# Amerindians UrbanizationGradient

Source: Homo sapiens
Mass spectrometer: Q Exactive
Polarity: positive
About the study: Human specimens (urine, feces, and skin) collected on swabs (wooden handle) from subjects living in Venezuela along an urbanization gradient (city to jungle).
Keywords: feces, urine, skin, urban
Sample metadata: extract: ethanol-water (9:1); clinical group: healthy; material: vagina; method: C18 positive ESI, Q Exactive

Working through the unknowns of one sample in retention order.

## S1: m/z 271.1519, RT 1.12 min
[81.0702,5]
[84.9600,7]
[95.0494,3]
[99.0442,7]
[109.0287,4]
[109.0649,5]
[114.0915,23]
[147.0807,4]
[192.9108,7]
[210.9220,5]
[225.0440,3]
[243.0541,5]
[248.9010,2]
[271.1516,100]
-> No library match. No formula scored well. Small ions: 114.0915 C6H12NO+, 81.0702 C6H9+.

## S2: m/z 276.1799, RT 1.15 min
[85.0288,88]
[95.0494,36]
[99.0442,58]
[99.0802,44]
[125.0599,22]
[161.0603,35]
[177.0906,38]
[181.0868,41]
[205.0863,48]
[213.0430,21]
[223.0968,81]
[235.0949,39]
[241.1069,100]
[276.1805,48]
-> Composition C13H26NO5+; not identified further. A better scan would help confirm this. Estimated probability 0.95.
Annotated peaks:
m/z 85.0288 C4H5O2+ (C9H21NO3 lost)
m/z 95.0494 C6H7O+ (C7H19NO4 lost)
m/z 99.0442 C5H7O2+ (C8H19NO3 lost)
m/z 99.0802 C6H11O+ (C7H15NO4 lost)
m/z 125.0599 C7H9O2+ (C6H17NO3 lost)
m/z 177.0906 C11H13O2+ (C2H13NO3 lost)
m/z 181.0868 C10H13O3+ (C3H13NO2 lost)
m/z 276.1805 C13H26NO5+ (precursor)

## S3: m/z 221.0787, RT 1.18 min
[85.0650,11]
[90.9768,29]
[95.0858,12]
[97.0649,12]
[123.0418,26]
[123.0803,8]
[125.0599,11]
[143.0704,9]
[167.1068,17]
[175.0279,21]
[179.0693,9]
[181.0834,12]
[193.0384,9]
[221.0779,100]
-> Likely formula C10H14O4 ([M+Na]+, ion C10H14NaO4+). Another ion of the same compound would help confirm this. Estimated probability 0.80.
Annotated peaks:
m/z 85.0650 C5H9O+ (C5H5NaO3 lost)
m/z 95.0858 C7H11+ (C3H3NaO4 lost)
m/z 97.0649 C6H9O+ (C4H5NaO3 lost)
m/z 123.0418 C5H8NaO2+ (C5H6O2 lost)
m/z 125.0599 C7H9O2+ (C3H5NaO2 lost)
m/z 143.0704 C7H11O3+ (C3H3NaO lost)
m/z 221.0779 C10H14NaO4+ (precursor)

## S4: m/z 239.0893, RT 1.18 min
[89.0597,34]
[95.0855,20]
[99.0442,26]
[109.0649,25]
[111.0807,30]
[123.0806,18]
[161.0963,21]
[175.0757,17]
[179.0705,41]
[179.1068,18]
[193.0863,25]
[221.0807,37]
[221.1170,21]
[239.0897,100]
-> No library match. No formula scored well. Small ions: 111.0807 C7H11O+, 109.0649 C7H9O+, 99.0442 C5H7O2+, 95.0855 C7H11+, 89.0597 C4H9O2+.

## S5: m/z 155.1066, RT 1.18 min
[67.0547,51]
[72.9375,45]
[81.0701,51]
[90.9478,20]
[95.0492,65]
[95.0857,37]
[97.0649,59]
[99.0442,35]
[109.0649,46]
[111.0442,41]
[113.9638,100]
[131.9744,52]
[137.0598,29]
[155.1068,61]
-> Likely formula C9H14O2 ([M+H]+, ion C9H15O2+). Estimated probability 0.90.
Annotated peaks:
m/z 67.0547 C5H7+ (C4H8O2 lost)
m/z 81.0701 C6H9+ (C3H6O2 lost)
m/z 95.0492 C6H7O+ (C3H8O lost)
m/z 95.0857 C7H11+ (C2H4O2 lost)
m/z 97.0649 C6H9O+ (C3H6O lost)
m/z 99.0442 C5H7O2+ (C4H8 lost)
m/z 109.0649 C7H9O+ (C2H6O lost)
m/z 111.0442 C6H7O2+ (C3H8 lost)
m/z 155.1068 C9H15O2+ (precursor)

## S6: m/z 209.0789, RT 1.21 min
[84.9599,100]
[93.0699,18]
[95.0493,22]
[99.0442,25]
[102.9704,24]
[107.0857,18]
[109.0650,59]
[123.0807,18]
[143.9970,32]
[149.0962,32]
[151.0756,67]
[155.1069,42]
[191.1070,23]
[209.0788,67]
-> Tentative composition C9H14NaO4+. Another ion of the same compound would help confirm this.

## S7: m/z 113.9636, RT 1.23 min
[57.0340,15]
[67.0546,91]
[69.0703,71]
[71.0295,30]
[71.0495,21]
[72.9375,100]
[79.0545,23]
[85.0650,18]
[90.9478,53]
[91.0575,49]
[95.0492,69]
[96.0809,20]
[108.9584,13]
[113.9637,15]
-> Probably not a sample metabolite as such: iron adduct ion, FeC2H4NO+. Estimated probability 0.97.

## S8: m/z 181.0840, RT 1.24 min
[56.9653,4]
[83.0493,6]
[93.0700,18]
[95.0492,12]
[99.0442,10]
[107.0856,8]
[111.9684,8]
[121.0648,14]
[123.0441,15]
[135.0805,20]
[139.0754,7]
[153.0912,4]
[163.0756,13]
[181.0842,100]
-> Tentative composition C8H14NaO3+. The call may need more than this one scan. Estimated probability 0.72.
Annotated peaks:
m/z 83.0493 C5H7O+ (C3H7NaO2 lost)
m/z 93.0700 C7H9+ (CH5NaO3 lost)
m/z 95.0492 C6H7O+ (C2H7NaO2 lost)
m/z 99.0442 C5H7O2+ (C3H7NaO lost)
m/z 107.0856 C8H11+ (H3NaO3 lost)
m/z 121.0648 C8H9O+ (H5NaO2 lost)
m/z 139.0754 C8H11O2+ (H3NaO lost)
m/z 181.0842 C8H14NaO3+ (precursor)

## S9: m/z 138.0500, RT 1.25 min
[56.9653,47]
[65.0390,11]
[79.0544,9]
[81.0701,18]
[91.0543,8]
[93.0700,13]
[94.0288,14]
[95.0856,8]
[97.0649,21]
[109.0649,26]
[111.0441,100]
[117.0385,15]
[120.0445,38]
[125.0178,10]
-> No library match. No formula scored well. Small ions: 93.0700 C7H9+, 91.0543 C7H7+, 79.0544 C6H7+, 65.0390 C5H5+.

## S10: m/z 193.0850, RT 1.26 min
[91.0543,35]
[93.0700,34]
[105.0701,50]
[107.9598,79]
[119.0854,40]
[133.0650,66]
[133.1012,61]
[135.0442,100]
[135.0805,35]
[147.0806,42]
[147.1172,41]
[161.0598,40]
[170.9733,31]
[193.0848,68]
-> Tentative composition C11H13O3+. A better scan would help confirm this. Estimated probability 0.87.
Annotated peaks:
m/z 91.0543 C7H7+ (C4H6O3 lost)
m/z 93.0700 C7H9+ (C4H4O3 lost)
m/z 105.0701 C8H9+ (C3H4O3 lost)
m/z 119.0854 C9H11+ (C2H2O3 lost)
m/z 133.0650 C9H9O+ (C2H4O2 lost)
m/z 135.0442 C8H7O2+ (C3H6O lost)
m/z 147.0806 C10H11O+ (CH2O2 lost)
m/z 161.0598 C10H9O2+ (CH4O lost)
m/z 193.0848 C11H13O3+ (precursor)

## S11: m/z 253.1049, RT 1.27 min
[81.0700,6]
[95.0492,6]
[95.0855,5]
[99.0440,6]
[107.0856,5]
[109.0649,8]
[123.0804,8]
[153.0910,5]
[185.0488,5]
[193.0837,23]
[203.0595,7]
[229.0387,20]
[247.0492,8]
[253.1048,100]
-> Likely formula C11H18O5 ([M+Na]+, ion C11H18NaO5+). A better scan would help confirm this. Estimated probability 0.90.
Annotated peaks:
m/z 81.0700 C6H9+ (C5H9NaO5 lost)
m/z 95.0492 C6H7O+ (C5H11NaO4 lost)
m/z 95.0855 C7H11+ (C4H7NaO5 lost)
m/z 99.0440 C5H7O2+ (C6H11NaO3 lost)
m/z 107.0856 C8H11+ (C3H7NaO5 lost)
m/z 109.0649 C7H9O+ (C4H9NaO4 lost)
m/z 153.0910 C9H13O2+ (C2H5NaO3 lost)
m/z 193.0837 C9H14NaO3+ (C2H4O2 lost)
m/z 253.1048 C11H18NaO5+ (precursor)

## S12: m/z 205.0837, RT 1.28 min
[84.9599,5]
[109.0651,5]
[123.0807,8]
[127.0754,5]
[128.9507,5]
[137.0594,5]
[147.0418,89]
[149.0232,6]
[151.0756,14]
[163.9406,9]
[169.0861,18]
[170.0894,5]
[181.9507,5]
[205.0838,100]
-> Tentative composition C10H14NaO3+. Estimated probability 0.78.
Annotated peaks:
m/z 109.0651 C7H9O+ (C3H5NaO2 lost)
m/z 127.0754 C7H11O2+ (C3H3NaO lost)
m/z 137.0594 C8H9O2+ (C2H5NaO lost)
m/z 147.0418 C7H8NaO2+ (C3H6O lost)
m/z 151.0756 C9H11O2+ (CH3NaO lost)
m/z 169.0861 C9H13O3+ (CHNa lost)
m/z 205.0838 C10H14NaO3+ (precursor)

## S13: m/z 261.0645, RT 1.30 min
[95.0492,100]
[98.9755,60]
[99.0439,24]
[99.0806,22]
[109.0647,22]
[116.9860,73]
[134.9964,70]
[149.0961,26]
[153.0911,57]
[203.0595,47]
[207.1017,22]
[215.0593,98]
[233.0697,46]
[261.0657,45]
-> Probably not a sample metabolite as such: calcium adduct ion, CaC9H17O6+. Estimated probability 0.55.

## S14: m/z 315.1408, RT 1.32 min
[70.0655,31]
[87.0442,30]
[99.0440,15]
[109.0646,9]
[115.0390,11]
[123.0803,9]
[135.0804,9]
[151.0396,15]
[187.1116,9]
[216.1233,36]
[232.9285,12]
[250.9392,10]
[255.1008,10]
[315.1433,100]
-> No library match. No formula scored well. Small ions: 115.0390 C5H7O3+, 99.0440 C5H7O2+, 87.0442 C4H7O2+, 70.0655 C4H8N+.

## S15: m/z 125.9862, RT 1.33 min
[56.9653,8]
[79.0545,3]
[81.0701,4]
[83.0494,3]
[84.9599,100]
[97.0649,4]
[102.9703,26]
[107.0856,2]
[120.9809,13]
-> Probably not a sample metabolite as such: calcium adduct ion, CaC3H4NO2+. Estimated probability 0.65.

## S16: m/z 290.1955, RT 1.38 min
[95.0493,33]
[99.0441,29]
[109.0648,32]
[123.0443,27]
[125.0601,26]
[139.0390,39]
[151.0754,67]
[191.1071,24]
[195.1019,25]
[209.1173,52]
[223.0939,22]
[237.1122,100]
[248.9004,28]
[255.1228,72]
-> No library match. No formula scored well. Small ions: 99.0441 C5H7O2+.

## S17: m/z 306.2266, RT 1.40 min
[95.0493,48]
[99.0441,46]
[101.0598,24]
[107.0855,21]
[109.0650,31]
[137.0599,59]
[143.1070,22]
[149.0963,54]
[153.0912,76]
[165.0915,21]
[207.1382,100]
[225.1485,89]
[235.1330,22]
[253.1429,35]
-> Likely formula C15H28O5 ([M+NH4]+, ion C15H32NO5+). A better scan would help confirm this. Estimated probability 0.72.
Annotated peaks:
m/z 95.0493 C6H7O+
m/z 99.0441 C5H7O2+
m/z 101.0598 C5H9O2+
m/z 107.0855 C8H11+ (C7H21NO5 lost)
m/z 109.0650 C7H9O+ (C8H23NO4 lost)
m/z 137.0599 C8H9O2+ (C7H23NO3 lost)
m/z 143.1070 C8H15O2+ (C7H17NO3 lost)
m/z 153.0912 C9H13O2+ (C6H19NO3 lost)
m/z 165.0915 C10H13O2+ (C5H19NO3 lost)
m/z 207.1382 C13H19O2+ (C2H13NO3 lost)
m/z 225.1485 C13H21O3+ (C2H11NO2 lost)

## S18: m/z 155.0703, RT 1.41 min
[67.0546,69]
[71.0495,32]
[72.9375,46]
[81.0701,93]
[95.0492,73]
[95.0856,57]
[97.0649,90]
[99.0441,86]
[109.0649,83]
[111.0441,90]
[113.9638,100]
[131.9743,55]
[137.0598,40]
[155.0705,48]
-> Composition C8H11O3+; not identified further. Estimated probability 1.00.
Annotated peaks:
m/z 67.0546 C5H7+ (C3H4O3 lost)
m/z 71.0495 C4H7O+ (C4H4O2 lost)
m/z 81.0701 C6H9+ (C2H2O3 lost)
m/z 95.0492 C6H7O+ (C2H4O2 lost)
m/z 97.0649 C6H9O+ (C2H2O2 lost)
m/z 99.0441 C5H7O2+ (C3H4O lost)
m/z 109.0649 C7H9O+ (CH2O2 lost)
m/z 111.0441 C6H7O2+ (C2H4O lost)
m/z 137.0598 C8H9O2+ (H2O lost)
m/z 155.0705 C8H11O3+ (precursor)

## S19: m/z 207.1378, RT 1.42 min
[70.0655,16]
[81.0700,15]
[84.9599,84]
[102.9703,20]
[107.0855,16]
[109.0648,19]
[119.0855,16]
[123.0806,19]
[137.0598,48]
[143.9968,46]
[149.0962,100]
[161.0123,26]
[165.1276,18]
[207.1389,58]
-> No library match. No formula scored well. Precursor loses C2H2O to 165.1276. Small ions: 165.1276 C11H17O+, 119.0855 C9H11+, 109.0648 C7H9O+, 107.0855 C8H11+, 81.0700 C6H9+, 70.0655 C4H8N+.

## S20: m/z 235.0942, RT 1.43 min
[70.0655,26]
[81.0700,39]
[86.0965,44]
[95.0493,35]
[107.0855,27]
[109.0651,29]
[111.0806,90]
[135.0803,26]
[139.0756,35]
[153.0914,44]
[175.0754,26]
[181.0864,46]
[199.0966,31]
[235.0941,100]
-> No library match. No formula scored well. Small ions: 111.0806 C7H11O+, 109.0651 C7H9O+, 107.0855 C8H11+, 95.0493 C6H7O+, 86.0965 C5H12N+, 81.0700 C6H9+, 70.0655 C4H8N+.

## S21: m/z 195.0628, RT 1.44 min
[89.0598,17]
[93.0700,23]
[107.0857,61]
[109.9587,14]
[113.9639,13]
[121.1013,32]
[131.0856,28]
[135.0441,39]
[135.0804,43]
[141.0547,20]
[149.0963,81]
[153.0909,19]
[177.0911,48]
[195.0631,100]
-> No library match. No formula scored well. Small ions: 141.0547 C7H9O3+, 93.0700 C7H9+, 89.0598 C4H9O2+.

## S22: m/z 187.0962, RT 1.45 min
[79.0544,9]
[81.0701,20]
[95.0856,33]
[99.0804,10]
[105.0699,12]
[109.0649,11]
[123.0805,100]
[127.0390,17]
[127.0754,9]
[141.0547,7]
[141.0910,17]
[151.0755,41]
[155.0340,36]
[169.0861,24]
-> Likely formula C9H14O4 ([M+H]+, ion C9H15O4+). Estimated probability 0.89.
Annotated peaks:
m/z 79.0544 C6H7+ (C3H8O4 lost)
m/z 81.0701 C6H9+ (C3H6O4 lost)
m/z 95.0856 C7H11+ (C2H4O4 lost)
m/z 99.0804 C6H11O+ (C3H4O3 lost)
m/z 105.0699 C8H9+ (CH6O4 lost)
m/z 109.0649 C7H9O+ (C2H6O3 lost)
m/z 127.0390 C6H7O3+ (C3H8O lost)
m/z 127.0754 C7H11O2+ (C2H4O2 lost)
m/z 141.0547 C7H9O3+ (C2H6O lost)
m/z 141.0910 C8H13O2+ (CH2O2 lost)
m/z 151.0755 C9H11O2+ (2 H2O lost)
m/z 169.0861 C9H13O3+ (H2O lost)

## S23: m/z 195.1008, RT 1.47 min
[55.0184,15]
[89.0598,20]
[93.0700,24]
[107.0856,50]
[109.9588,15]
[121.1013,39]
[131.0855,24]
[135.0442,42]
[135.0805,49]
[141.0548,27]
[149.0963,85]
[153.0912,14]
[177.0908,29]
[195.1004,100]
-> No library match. No formula scored well. Precursor loses H2O to 177.0908, C2H2O to 153.0912, CH2O2 + H2O to 131.0855. Small ions: 141.0548 C7H9O3+, 131.0855 C10H11+, 107.0856 C8H11+, 93.0700 C7H9+, 89.0598 C4H9O2+, 55.0184 C3H3O+.

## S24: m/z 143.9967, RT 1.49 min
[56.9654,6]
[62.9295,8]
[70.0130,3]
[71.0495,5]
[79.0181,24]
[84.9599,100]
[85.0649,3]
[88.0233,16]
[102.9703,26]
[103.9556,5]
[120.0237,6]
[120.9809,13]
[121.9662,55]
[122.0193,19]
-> Likely inorganic or metal-containing ion. Estimated probability 0.80.

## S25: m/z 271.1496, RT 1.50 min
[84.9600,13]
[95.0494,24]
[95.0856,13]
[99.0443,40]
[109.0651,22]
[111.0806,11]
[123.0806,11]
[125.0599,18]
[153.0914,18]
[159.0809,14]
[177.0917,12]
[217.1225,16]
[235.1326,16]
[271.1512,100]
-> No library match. No formula scored well. Small ions: 125.0599 C7H9O2+, 111.0806 C7H11O+, 109.0651 C7H9O+, 99.0443 C5H7O2+, 95.0856 C7H11+, 95.0494 C6H7O+.

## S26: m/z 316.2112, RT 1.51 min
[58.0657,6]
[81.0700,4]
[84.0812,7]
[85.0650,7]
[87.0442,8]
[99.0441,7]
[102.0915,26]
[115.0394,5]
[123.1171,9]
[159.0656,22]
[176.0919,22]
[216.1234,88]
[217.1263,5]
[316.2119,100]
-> Tentatively COC(=O)CCC(=O)OCCN1C(C)(C)CC(O)CC1(C)C (C16H29NO5, [M+H]+). Estimated probability 0.63.
Ranked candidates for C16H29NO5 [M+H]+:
COC(=O)CCC(=O)OCCN1C(C)(C)CC(O)CC1(C)C, p=0.63
C=C(CC(=O)OC)OOCCN1C(C)(C)CC(O)CC1(C)C, p=0.06
COC(=O)CCC(=O)OCCN1C(C)(C)CCC(O)C1(C)C, p=0.03
something else, p=0.28
Annotated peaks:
m/z 58.0657 C3H8N+
m/z 81.0700 C6H9+
m/z 84.0812 C5H10N+
m/z 85.0650 C5H9O+
m/z 87.0442 C4H7O2+
m/z 99.0441 C5H7O2+
m/z 102.0915 C5H12NO+
m/z 115.0394 C5H7O3+
m/z 123.1171 C9H15+ (C7H15NO5 lost)
m/z 159.0656 C7H11O4+ (C9H19NO lost)
m/z 176.0919 C7H14NO4+ (C9H16O lost)
m/z 216.1234 C10H18NO4+ (C6H12O lost)
m/z 316.2119 C16H30NO5+ (precursor)

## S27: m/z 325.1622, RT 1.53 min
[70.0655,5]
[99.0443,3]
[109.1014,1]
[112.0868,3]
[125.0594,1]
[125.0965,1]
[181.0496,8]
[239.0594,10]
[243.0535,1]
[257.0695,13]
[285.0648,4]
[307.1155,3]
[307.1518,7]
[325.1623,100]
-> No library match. No formula scored well. Precursor loses H2O to 307.1518. Small ions: 112.0868 C5H10N3+, 109.1014 C8H13+, 99.0443 C5H7O2+, 70.0655 C4H8N+.

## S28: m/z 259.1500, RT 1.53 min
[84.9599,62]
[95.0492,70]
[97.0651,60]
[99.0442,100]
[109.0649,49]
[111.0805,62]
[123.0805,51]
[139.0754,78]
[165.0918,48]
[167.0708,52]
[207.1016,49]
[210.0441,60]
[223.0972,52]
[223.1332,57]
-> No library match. No formula scored well.

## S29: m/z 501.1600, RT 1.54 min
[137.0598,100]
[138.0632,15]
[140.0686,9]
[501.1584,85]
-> [M+Na]+ of C20H30O13; a weak lead is Kelampayoside A, COc1cc(OC2OC(COC3OCC(O)(CO)C3O)C(O)C(O)C2O)cc(OC)c1OC or something close to it. Estimated probability 0.60.
Ranked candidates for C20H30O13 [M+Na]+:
Kelampayoside A, COc1cc(OC2OC(COC3OCC(O)(CO)C3O)C(O)C(O)C2O)cc(OC)c1OC, p=0.10
COc1cc(OC2OC(COC3OCC(O)C(O)C3O)C(O)C(O)C2O)cc(OC)c1OC, p=0.05
something else, p=0.85
Annotated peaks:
m/z 137.0598 C8H9O2+
m/z 501.1584 C20H30NaO13+ (precursor)
